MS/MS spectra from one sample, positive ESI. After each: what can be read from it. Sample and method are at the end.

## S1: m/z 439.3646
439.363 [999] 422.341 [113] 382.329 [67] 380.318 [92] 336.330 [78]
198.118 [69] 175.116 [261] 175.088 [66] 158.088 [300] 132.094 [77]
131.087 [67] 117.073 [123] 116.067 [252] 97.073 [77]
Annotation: Ion formula probably C24H47N4O3+. It comes off at 737 s.

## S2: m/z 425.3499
425.351 [999] [precursor] 408.321 [209] [C23H42N3O3+ loss of NH3] 367.300 [289] 366.306 [299] 175.119 [615] [C6H15N4O2+]
159.092 [140] 158.089 [759] 130.095 [213] 116.069 [877] 113.071 [225] [C5H9N2O+]
112.085 [153] 109.098 [171] 98.060 [195] [C5H8NO+] 97.102 [150] [C7H13+]
Annotation: C23H45N4O3+; most likely C23H44N4O3 as [M+H]+. No structure assigned. It comes off at 737 s.

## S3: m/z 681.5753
681.576 [859] [precursor] 679.562 [271] 617.501 [180] 417.335 [201] [C22H45N2O5+] 403.315 [277] [C21H43N2O5+]
399.315 [181] 385.304 [585] [C21H41N2O4+] 383.289 [234] [C21H39N2O4+] 367.297 [178] 349.285 [349] [C21H37N2O2+]
235.209 [188] 129.100 [206] 116.070 [400] [C5H10NO2+] 115.086 [999] [C5H11N2O+]
Annotation: Ion formula probably C40H77N2O6+. It comes off at 667 s.
Ranked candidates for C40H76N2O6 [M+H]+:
  CCCCCCCCCCCCCC(CC(=O)NC(CCCN)C(=O)O)OC(=O)C(O)CCCCCCCCC1CC1CCCCCC 20%
  CCCCCCCCCCCCCC(CC(=O)NC(CCCN)C(=O)O)OC(=O)CC(O)CCCCCCCC1CC1CCCCCC 3%
  none of these 77%

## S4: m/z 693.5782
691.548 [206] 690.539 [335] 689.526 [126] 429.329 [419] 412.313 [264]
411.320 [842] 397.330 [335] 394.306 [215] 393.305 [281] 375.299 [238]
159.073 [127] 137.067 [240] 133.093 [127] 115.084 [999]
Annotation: Unassigned. It comes off at 690 s.

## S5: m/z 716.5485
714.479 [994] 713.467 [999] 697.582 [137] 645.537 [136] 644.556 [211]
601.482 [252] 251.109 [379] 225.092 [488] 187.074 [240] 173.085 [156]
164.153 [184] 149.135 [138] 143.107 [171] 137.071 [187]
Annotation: Low-mass fragments fit 143.107 C8H15O2+. It comes off at 692 s.

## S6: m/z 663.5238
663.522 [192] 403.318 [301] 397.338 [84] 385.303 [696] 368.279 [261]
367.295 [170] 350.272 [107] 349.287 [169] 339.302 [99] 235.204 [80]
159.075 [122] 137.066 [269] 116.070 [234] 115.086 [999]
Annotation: Low-mass fragments fit 116.070 C5H10NO2+, 115.086 C5H11N2O+. It comes off at 665 s.

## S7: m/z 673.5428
673.551 [833] [precursor] 559.465 [276] [C34H64NaO4+ loss of C5H10N2O] 403.310 [171] 385.306 [185] 379.308 [205]
372.427 [166] 369.313 [154] 351.286 [155] 301.154 [149] 173.089 [152] [C5H14N2NaO3+]
137.069 [999] [C5H10N2NaO+] 119.958 [193] 116.070 [158] [C5H10NO2+] 115.085 [398]
Annotation: C39H74N2NaO5+; most likely C39H74N2O5 as [M+Na]+. No structure assigned. Class: Carboxylic acids and derivatives. This ion alone may not settle the call. It comes off at 709 s.

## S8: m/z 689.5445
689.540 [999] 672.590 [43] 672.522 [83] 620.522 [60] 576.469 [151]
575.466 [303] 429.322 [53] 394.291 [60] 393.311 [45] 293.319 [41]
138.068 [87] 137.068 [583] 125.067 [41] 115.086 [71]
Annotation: Precursor loses NH3 to 672.522. Low-mass fragments fit 115.086 C5H11N2O+. It comes off at 707 s.

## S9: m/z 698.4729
698.474 [168] [precursor] 655.430 [339] [C34H65NaO8P+ loss of C2H5N] 561.491 [434] 559.462 [126] 558.462 [214]
557.453 [580] [C34H62NaO4+ loss of C2H8NO4P] 536.472 [135] 535.470 [819] 427.220 [176] [C20H37NaO6P+] 233.227 [152] [C17H29+]
226.957 [257] 211.203 [131] 164.007 [999] [C2H8NNaO4P+] 120.964 [264]
Annotation: C36H70NNaO8P+; most likely C36H70NO8P as [M+Na]+. No structure assigned. It comes off at 734 s.

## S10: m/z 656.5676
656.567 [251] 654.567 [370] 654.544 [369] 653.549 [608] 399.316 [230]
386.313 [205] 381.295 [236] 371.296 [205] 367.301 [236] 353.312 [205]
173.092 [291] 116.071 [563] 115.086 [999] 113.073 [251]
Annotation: Low-mass fragments fit 116.071 C5H10NO2+, 115.086 C5H11N2O+. It comes off at 680 s.

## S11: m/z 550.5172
313.288 [59] 312.287 [142] [C19H38NO2+] 296.271 [41] 295.281 [182] 294.278 [999] [C19H36NO+]
294.235 [32] 282.280 [55] [C18H36NO+]
Annotation: Probably Cer 35:2;O2, C35H67NO3, as [M+H]+. It comes off at 645 s.

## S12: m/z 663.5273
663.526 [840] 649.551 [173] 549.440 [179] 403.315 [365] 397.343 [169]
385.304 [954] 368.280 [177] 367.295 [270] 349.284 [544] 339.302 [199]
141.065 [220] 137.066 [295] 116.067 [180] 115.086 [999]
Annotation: Low-mass fragments fit 115.086 C5H11N2O+. It comes off at 726 s.

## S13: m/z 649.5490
647.524 [105] 397.342 [115] [C23H45N2O3+] 371.293 [101] [C20H39N2O4+] 369.314 [121] 367.293 [116] [C21H39N2O3+]
354.265 [79] [C20H36NO4+] 353.285 [83] 352.285 [207] [C21H38NO3+] 351.304 [207] [C26H39+] 349.282 [106]
137.069 [84] 133.096 [105] 116.069 [208] [C5H10NO2+] 115.085 [999] [C5H11N2O+]
Annotation: Ion formula probably C39H73N2O5+. It comes off at 652 s.
Ranked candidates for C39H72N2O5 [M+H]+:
  CCCCCC=CCC=CCCCCCCCC(=O)OC(CCCCCCCC)CCCCCCC(=O)NC(CCCN)C(=O)O 13%
  CCCC=CCC=CCCCCCCCC(=O)OC(CCCCCCCCC)CCCCCCCC(=O)NC(CCCN)C(=O)O 3%
  none of these 84%

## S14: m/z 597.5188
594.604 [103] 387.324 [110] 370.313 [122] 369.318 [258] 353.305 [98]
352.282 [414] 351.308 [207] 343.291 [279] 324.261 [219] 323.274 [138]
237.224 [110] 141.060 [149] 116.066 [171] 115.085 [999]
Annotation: Ion formula probably C35H69N2O5+. It comes off at 672 s.

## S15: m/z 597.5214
597.517 [265] [precursor] 579.503 [175] 369.310 [350] [C21H41N2O3+] 352.289 [291] 351.302 [249] [C21H39N2O2+]
343.299 [183] 333.281 [196] 324.255 [161] [C19H34NO3+] 323.270 [310] 237.222 [275] [C16H29O+]
209.188 [183] 116.087 [170] 116.067 [229] 115.087 [999] [C5H11N2O+]
Annotation: Ion formula probably C35H69N2O5+. It comes off at 640 s.
Ranked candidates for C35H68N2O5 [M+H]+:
  CCCCCCCCCCCCCCCC(=O)OC(CCCCCC)CCCCCCC(=O)NC(CCCN)C(=O)O 18%
  NAOrn 14:0/16:0, CCCCCCCCCCCCCC(=O)OC(CCCCCCCC)CCCCCCC(=O)NC(CCCN)C(=O)O 4%
  none of these 78%

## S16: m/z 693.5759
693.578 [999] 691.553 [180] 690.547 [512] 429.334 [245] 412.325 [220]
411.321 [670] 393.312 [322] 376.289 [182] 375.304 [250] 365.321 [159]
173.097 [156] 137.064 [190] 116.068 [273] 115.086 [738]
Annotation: Low-mass fragments fit 115.086 C5H11N2O+. It comes off at 731 s.

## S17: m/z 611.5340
611.535 [196] [precursor] 609.500 [125] 403.315 [113] [C21H43N2O5+] 385.308 [157] [C21H41N2O4+] 373.307 [180] [C20H41N2O4+]
355.295 [253] [C20H39N2O3+] 351.298 [119] [C21H39N2O2+] 350.302 [124] 349.289 [208] 339.263 [113] [C19H35N2O3+]
338.268 [128] [C20H36NO3+] 133.096 [139] [C5H13N2O2+] 116.069 [132] 115.086 [999] [C5H11N2O+]
Annotation: C36H71N2O5+; most likely C36H70N2O5 as [M+H]+. No structure assigned. It comes off at 638 s.
Ranked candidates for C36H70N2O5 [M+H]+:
  CCCCCCCCCCCCCCCC(=O)OC(CCCCCCC)CCCCCCC(=O)NC(CCCN)C(=O)O 20%
  5-amino-2-(9-decanoyloxyhenicosanoylamino)pentanoic acid, CCCCCCCCCCCCC(CCCCCCCC(=O)NC(CCCN)C(=O)O)OC(=O)CCCCCCCCC 3%
  none of these 77%

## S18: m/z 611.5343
611.534 [335] [precursor] 369.307 [152] 355.292 [229] [C20H39N2O3+] 352.299 [177] 351.301 [339] [C21H39N2O2+]
338.257 [292] 337.282 [486] [C20H37N2O2+] 327.342 [301] 319.273 [153] [C20H35N2O+] 310.309 [775] [C20H40NO+]
299.304 [338] [C18H39N2O+] 282.280 [679] [C18H36NO+] 223.202 [246] 115.084 [999]
Annotation: Ion formula probably C36H71N2O5+. It comes off at 686 s.
Ranked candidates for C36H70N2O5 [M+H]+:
  CCCCCCCCCCCCCCCC(=O)OC(CCCCCCC)CCCCCCC(=O)NC(CCCN)C(=O)O 15%
  none of these 85%

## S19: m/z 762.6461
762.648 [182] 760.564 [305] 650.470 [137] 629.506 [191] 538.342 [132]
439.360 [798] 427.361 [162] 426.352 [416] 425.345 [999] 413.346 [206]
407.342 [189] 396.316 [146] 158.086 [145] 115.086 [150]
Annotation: Low-mass fragments fit 115.086 C5H11N2O+. It comes off at 670 s.

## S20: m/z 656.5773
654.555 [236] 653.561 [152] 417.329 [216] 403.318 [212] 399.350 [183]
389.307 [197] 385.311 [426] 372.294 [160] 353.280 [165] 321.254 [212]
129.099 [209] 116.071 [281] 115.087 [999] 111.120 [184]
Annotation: Low-mass fragments fit 116.071 C5H10NO2+, 115.087 C5H11N2O+. It comes off at 691 s.

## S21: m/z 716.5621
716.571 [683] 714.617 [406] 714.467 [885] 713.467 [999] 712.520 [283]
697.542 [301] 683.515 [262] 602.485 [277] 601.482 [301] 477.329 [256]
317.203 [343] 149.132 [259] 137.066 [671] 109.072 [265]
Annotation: Unassigned. It comes off at 710 s.

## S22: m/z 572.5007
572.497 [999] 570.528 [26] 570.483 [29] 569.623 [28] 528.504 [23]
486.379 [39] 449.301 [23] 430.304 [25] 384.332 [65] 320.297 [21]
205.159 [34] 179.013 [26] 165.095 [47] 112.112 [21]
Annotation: Ion formula C35H67NNaO3+; adduct and structure open. This ion alone may not settle the call. It comes off at 643 s.

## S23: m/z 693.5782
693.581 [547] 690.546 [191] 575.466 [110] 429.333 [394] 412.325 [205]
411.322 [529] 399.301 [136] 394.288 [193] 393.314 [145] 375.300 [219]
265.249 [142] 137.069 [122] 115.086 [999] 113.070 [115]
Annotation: Low-mass fragments fit 115.086 C5H11N2O+. It comes off at 654 s.

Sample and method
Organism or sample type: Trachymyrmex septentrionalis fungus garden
Instrument: maXis
Study design: Fungus garden extracts from Trachymyrmex septentrionalis ant colonies were profiled by LC-MS/MS to test an ion identity networking workflow. The design is observational across colonies, with methanol blanks and a standard mix.
Method: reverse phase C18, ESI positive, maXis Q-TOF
Extract: dichloromethane-methanol 2:1
Material: fungus garden
Latitude and longitude as deposited: 34.92 N, 79.35 W
Dataset: IIN - Fungus-growing T. septentrionalis Gardens Extracts LC-MS/MS
Tags: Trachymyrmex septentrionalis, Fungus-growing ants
